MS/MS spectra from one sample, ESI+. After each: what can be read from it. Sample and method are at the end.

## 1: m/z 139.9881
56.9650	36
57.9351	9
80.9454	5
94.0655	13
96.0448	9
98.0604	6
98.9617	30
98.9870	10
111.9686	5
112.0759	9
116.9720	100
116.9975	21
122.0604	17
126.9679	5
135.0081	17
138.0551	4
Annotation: Unassigned. CE 20.

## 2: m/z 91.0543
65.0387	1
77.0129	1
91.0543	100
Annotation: The ion is C7H7+. This scan alone may not settle the call. CE 10.
Peaks: 91.0543 precursor | 65.0387 C5H5+ (C2H2 lost)

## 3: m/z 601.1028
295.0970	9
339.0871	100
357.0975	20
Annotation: Tentative formulas, best first: C29H21N4O9S+ 0.16. CE 25.

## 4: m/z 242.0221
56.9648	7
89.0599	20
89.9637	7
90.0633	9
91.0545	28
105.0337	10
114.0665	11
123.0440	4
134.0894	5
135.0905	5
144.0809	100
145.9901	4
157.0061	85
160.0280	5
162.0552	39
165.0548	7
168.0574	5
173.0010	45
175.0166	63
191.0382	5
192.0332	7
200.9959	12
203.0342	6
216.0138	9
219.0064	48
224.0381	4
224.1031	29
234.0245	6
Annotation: Mass differences fit HPO3 to 162.0552. By mass alone: 91.0545 C7H7+. Possible markers: 91.0545 (benzyl or tropylium). CE 20.

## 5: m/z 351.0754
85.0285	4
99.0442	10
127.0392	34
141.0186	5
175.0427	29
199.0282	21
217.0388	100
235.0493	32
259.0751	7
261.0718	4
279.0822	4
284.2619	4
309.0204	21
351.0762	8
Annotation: Mass differences fit C6H8O6 to 175.0427. By mass alone: 127.0392 C6H7O3+, 99.0442 C5H7O2+. CE 20.

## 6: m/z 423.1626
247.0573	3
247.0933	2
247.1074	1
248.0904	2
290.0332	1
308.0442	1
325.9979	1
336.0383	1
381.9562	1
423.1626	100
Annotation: Unknown. CE 20.

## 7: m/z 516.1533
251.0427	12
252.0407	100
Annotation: Unassigned. CE 20.

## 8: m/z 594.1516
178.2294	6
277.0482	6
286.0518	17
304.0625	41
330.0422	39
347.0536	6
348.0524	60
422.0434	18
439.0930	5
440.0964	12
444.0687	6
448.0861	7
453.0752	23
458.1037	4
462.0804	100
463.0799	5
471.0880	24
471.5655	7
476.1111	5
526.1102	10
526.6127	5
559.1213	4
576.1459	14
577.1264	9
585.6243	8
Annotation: Unknown. CE 20.

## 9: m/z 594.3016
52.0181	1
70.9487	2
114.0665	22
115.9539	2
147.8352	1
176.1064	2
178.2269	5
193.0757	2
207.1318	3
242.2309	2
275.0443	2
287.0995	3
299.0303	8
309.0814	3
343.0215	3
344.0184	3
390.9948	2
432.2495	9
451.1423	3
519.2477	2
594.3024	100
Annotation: Mass differences fit C6H10O5 to 432.2495. By mass alone: 114.0665 C4H8N3O+, 52.0181 C3H2N+. CE 20.

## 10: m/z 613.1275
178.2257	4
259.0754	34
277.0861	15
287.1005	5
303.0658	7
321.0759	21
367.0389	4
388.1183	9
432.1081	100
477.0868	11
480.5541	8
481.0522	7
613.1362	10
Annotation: Tentative formulas, best first: C24H29N4O11S2+ 0.10. CE 20.

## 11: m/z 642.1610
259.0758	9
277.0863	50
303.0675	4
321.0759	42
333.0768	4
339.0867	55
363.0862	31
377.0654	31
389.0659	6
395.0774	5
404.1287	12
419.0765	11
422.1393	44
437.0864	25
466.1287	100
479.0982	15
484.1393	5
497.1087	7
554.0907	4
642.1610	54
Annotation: Tentative formulas, best first: C34H28NO12+ 0.62. If C34H28NO12+: fragment formulas: 497.1087 C25H21O11+, 484.1393 C28H22NO7+, 479.0982 C25H19O10+, 466.1287 C28H20NO6+, 437.0864 C23H17O9+, 422.1393 C27H20NO4+, 419.0765 C23H15O8+, 404.1287 C27H18NO3+, 395.0774 C21H15O8+, 389.0659 C22H13O7+, 377.0654 C21H13O7+, 363.0862 C21H15O6+, 339.0867 C19H15O6+, 333.0768 C20H13O5+, 321.0759 C19H13O5+, 277.0863 C18H13O3+, 259.0758 C18H11O2+. Mass differences fit C6H8O6 to 466.1287. CE 20.

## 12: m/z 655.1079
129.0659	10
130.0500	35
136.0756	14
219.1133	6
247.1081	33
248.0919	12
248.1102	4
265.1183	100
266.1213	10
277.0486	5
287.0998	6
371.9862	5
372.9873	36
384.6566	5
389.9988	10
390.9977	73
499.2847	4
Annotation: By mass alone: 136.0756 C8H10NO+, 130.0500 C5H8NO3+, 129.0659 C5H9N2O2+. CE 20.

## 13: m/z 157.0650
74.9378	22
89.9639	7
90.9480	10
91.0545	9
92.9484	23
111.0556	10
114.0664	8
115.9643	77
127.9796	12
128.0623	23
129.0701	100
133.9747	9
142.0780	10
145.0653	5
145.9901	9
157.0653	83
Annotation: The ion is C11H9O+. CE 25.

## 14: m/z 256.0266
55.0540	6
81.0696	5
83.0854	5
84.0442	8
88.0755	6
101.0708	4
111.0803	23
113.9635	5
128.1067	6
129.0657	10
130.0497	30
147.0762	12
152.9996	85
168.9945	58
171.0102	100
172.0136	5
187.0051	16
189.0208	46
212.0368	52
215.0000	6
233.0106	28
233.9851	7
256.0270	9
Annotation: Likely iron adduct ion: FeC9H14NO4+. CE 25.

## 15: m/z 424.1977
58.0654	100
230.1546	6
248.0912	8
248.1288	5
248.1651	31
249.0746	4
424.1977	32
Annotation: Best ion formula, uncertain: C21H30NO8+. CE 25.
Peaks: 424.1977 precursor | 248.1651 C15H22NO2+ | 248.1288 C14H18NO3+ | 248.0912 C13H14NO4+ | 230.1546 C15H20NO+ | 58.0654 C3H8N+

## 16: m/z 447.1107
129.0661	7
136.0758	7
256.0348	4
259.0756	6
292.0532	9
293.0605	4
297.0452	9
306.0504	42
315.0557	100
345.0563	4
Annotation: By mass alone: 136.0758 C8H10NO+, 129.0661 C5H9N2O2+. CE 25.

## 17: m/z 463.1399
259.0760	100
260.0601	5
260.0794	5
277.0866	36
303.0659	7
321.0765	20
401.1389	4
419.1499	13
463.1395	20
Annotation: Mass differences fit CO2 to 419.1499. CE 25.

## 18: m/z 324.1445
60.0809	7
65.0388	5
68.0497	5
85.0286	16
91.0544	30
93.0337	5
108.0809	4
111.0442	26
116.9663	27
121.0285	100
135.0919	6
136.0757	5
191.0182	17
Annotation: Best ion formula, uncertain: C16H22NO6+. CE 60.
Peaks: 136.0757 C8H10NO+ | 121.0285 C7H5O2+ | 111.0442 C6H7O2+ | 108.0809 C7H10N+ | 93.0337 C6H5O+ | 91.0544 C7H7+ | 85.0286 C4H5O2+ | 68.0497 C4H6N+ | 65.0388 C5H5+ | 60.0809 C3H10N+

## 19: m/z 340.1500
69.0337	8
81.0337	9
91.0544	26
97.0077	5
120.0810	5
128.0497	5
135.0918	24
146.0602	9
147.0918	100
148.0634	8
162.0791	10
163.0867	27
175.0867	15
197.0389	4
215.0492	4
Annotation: By mass alone: 147.0918 C9H11N2+, 135.0918 C8H11N2+, 120.0810 C8H10N+, 91.0544 C7H7+, 81.0337 C5H5O+, 69.0337 C4H5O+. Possible markers: 91.0544 (benzyl or tropylium). CE 60.

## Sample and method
Study organism: Homo sapiens
Title: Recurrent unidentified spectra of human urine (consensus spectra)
